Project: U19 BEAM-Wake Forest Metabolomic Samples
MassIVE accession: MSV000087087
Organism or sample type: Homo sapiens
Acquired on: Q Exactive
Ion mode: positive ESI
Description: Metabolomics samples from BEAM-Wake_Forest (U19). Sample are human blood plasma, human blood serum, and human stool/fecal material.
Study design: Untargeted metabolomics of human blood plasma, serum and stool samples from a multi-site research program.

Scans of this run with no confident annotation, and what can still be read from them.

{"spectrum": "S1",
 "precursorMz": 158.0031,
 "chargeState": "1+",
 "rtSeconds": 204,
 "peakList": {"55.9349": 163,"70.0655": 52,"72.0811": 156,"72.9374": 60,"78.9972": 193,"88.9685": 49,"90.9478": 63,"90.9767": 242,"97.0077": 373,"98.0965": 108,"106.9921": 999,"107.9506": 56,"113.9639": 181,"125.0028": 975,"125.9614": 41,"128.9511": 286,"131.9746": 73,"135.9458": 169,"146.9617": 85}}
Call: Likely inorganic or metal-containing ion. This scan alone may not settle the call. Estimated probability 0.78.

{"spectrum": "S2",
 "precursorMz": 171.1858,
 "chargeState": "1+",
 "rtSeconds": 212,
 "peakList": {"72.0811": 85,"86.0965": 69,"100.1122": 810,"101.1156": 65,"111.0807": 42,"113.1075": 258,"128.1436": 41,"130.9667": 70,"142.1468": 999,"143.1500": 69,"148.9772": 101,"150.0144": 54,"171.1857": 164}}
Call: C10H23N2+; most likely C10H22N2 as [M+H]+. No structure assigned. Estimated probability 0.88.
Peaks: 72.0811: C4H10N+ (loss of C6H13N) | 86.0965: C5H12N+ (loss of C5H11N) | 100.1122: C6H14N+ (loss of C4H9N) | 113.1075: C6H13N2+ (loss of C4H10) | 128.1436: C8H18N+ (loss of C2H5N) | 171.1857: precursor
Possible structures for C10H22N2 [M+H]+ (probability): 0.17 N,N,N',N'-tetraethylethene-1,2-diamine, CCN(C=CN(CC)CC)CC | 0.83 something else

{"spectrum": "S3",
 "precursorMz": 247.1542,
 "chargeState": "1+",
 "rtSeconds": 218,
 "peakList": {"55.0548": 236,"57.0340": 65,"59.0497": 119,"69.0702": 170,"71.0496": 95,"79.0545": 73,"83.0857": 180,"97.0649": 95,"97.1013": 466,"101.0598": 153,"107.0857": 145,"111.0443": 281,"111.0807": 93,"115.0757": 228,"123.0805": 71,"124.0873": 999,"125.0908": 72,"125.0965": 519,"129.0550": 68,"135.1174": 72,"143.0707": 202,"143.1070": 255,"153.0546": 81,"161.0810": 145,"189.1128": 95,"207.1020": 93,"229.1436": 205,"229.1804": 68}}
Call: C12H23O5+; most likely C12H22O5 as [M+H]+. No structure assigned. Estimated probability 0.91.
Peaks: 55.0548: C4H7+ | 57.0340: C3H5O+ | 59.0497: C3H7O+ | 69.0702: C5H9+ | 71.0496: C4H7O+ | 79.0545: C6H7+ | 83.0857: C6H11+ | 97.0649: C6H9O+ | 97.1013: C7H13+ | 101.0598: C5H9O2+ | 107.0857: C8H11+ | 111.0443: C6H7O2+ | 111.0807: C7H11O+ | 115.0757: C6H11O2+ | 123.0805: C8H11O+ | 125.0965: C8H13O+ | 129.0550: C6H9O3+ | 135.1174: C10H15+ | 143.0707: C7H11O3+ | 143.1070: C8H15O2+ | 161.0810: C7H13O4+ (loss of C5H10O) | 189.1128: C9H17O4+ (loss of C3H6O) | 229.1436: C12H21O4+ (loss of H2O)
Possible structures for C12H22O5 [M+H]+ (probability): 0.18 9-(3-hydroxypropoxy)-9-oxononanoic acid, O=C(O)CCCCCCCC(=O)OCCCO | 0.06 7-(5-hydroxypentoxy)-7-oxoheptanoic acid, O=C(O)CCCCCC(=O)OCCCCCO | 0.06 9-(2-methoxyethoxy)-9-oxononanoic acid, COCCOC(=O)CCCCCCCC(=O)O | 0.70 something else

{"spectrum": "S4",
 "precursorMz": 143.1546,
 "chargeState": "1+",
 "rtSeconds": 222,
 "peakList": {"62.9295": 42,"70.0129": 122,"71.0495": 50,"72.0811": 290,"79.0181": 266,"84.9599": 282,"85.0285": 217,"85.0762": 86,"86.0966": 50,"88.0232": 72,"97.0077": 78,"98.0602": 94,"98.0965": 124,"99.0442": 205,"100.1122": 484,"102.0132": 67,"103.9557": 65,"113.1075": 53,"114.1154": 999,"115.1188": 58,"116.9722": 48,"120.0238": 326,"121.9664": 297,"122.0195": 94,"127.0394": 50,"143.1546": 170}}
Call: C8H19N2+; most likely C8H18N2 as [M+H]+. No structure assigned. Estimated probability 0.84.
Peaks: 72.0811: C4H10N+ (loss of C4H9N) | 85.0762: C4H9N2+ (loss of C4H10) | 86.0966: C5H12N+ (loss of C3H7N) | 98.0965: C6H12N+ (loss of C2H7N) | 100.1122: C6H14N+ (loss of C2H5N) | 113.1075: C6H13N2+ (loss of C2H6) | 143.1546: precursor

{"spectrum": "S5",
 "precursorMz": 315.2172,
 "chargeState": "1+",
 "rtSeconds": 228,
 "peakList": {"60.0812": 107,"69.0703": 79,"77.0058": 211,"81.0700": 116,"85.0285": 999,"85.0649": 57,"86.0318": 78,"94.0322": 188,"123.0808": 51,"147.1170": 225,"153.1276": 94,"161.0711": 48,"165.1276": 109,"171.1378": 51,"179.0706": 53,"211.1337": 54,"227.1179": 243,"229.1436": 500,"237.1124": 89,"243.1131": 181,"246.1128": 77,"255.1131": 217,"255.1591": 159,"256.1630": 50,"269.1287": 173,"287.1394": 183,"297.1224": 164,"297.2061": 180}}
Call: Ion formula probably C17H31O5+. This spectrum alone may not be enough to confirm it. Estimated probability 0.67.
Peaks: 69.0703: C5H9+ | 81.0700: C6H9+ | 85.0285: C4H5O2+ | 85.0649: C5H9O+ | 123.0808: C8H11O+ | 147.1170: C11H15+ | 153.1276: C10H17O+ | 165.1276: C11H17O+ | 171.1378: C10H19O2+ | 211.1337: C12H19O3+ | 229.1436: C12H21O4+ (loss of C5H10O) | 255.1591: C14H23O4+ (loss of C3H8O) | 297.2061: C17H29O4+ (loss of H2O)

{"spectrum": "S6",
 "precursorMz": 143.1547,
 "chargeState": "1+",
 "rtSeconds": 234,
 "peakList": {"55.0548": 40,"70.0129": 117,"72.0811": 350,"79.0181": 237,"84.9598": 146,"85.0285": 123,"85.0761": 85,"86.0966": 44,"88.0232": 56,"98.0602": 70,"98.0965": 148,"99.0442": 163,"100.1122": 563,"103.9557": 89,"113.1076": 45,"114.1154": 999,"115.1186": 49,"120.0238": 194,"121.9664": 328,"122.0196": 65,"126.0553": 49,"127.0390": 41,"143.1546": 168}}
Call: C8H19N2+; most likely C8H18N2 as [M+H]+. No structure assigned. Estimated probability 0.83.
Peaks: 55.0548: C4H7+ (loss of C4H12N2) | 72.0811: C4H10N+ (loss of C4H9N) | 85.0761: C4H9N2+ (loss of C4H10) | 86.0966: C5H12N+ (loss of C3H7N) | 98.0965: C6H12N+ (loss of C2H7N) | 100.1122: C6H14N+ (loss of C2H5N) | 113.1076: C6H13N2+ (loss of C2H6) | 143.1546: precursor

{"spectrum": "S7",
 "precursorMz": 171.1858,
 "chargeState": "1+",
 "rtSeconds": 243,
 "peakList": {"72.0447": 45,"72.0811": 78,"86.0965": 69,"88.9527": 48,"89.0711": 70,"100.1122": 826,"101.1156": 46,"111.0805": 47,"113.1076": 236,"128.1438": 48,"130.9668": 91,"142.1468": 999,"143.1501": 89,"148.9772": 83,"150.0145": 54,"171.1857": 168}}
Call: C10H23N2+; most likely C10H22N2 as [M+H]+. No structure assigned. Estimated probability 0.88.
Peaks: 72.0811: C4H10N+ (loss of C6H13N) | 86.0965: C5H12N+ (loss of C5H11N) | 100.1122: C6H14N+ (loss of C4H9N) | 113.1076: C6H13N2+ (loss of C4H10) | 128.1438: C8H18N+ (loss of C2H5N) | 171.1857: precursor
Possible structures for C10H22N2 [M+H]+ (probability): 0.17 N,N,N',N'-tetraethylethene-1,2-diamine, CCN(C=CN(CC)CC)CC | 0.83 something else

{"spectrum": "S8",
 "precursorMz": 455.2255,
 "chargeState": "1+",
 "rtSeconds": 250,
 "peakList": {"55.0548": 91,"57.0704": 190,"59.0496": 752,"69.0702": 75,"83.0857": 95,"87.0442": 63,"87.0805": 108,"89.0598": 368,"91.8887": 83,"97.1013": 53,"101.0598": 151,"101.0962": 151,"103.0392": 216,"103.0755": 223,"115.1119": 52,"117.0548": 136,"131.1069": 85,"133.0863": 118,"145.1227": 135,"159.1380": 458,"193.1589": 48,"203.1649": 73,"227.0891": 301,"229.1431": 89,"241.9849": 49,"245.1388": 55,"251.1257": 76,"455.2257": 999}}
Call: Ion formula probably C21H36NaO9+.
Peaks: 55.0548: C4H7+ | 57.0704: C4H9+ | 59.0496: C3H7O+ | 69.0702: C5H9+ | 83.0857: C6H11+ | 87.0442: C4H7O2+ | 87.0805: C5H11O+ | 89.0598: C4H9O2+ | 97.1013: C7H13+ | 101.0598: C5H9O2+ | 101.0962: C6H13O+ | 103.0392: C4H7O3+ | 103.0755: C5H11O2+ | 115.1119: C7H15O+ | 117.0548: C5H9O3+ | 131.1069: C7H15O2+ | 133.0863: C6H13O3+ | 145.1227: C8H17O2+ | 159.1380: C9H19O2+ | 193.1589: C13H21O+ | 203.1649: C11H23O3+ | 227.0891: C9H16NaO5+ | 229.1431: C12H21O4+ | 245.1388: C12H21O5+ | 251.1257: C12H20NaO4+ | 455.2257: precursor
